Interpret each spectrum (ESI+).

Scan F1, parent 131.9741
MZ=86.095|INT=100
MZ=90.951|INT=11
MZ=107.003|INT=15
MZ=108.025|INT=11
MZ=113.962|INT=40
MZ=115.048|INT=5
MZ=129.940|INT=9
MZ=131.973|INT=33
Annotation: Mass differences fit H2O to 113.962. No formula scored well. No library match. Eluted at 4.1 min.

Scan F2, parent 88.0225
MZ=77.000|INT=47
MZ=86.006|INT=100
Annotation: Ion formula C3H6NS+; adduct and structure open. Eluted at 3.7 min.

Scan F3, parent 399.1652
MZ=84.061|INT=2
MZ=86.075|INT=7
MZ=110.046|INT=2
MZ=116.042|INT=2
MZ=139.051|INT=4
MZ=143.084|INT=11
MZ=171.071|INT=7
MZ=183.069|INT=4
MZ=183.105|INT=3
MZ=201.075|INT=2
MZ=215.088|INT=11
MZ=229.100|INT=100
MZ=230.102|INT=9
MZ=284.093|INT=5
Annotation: Candidate ion formulas, none certain: C20H23N4O5+ (score 0.10, explains 85%). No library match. Eluted at 2.4 min.

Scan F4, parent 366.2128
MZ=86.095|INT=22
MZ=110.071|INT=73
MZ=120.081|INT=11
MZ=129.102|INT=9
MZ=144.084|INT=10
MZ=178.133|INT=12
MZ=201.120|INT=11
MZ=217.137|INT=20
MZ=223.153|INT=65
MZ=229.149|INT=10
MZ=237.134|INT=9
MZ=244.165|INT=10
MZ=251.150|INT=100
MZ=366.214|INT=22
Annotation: By mass alone: 86.095 C5H12N+. Commonly read as 86.095 (leucine or isoleucine immonium), though other structures fit. No formula scored well. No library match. Eluted at 1.0 min.

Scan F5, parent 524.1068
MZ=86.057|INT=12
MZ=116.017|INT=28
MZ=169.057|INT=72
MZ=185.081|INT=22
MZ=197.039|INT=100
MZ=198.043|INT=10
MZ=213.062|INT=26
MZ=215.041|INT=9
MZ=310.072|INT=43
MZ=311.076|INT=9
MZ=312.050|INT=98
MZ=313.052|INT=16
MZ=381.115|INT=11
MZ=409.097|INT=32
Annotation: Candidate ion formulas, none certain: C19H26NO14S+ (score 0.11, explains 96%). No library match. Eluted at 2.6 min.

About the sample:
Species named by the depositors: Escherichia coli
Mass spectrometer: maXis 4G
Sample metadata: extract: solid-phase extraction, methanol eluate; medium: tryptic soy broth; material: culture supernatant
Study: AMG Bloom Attack
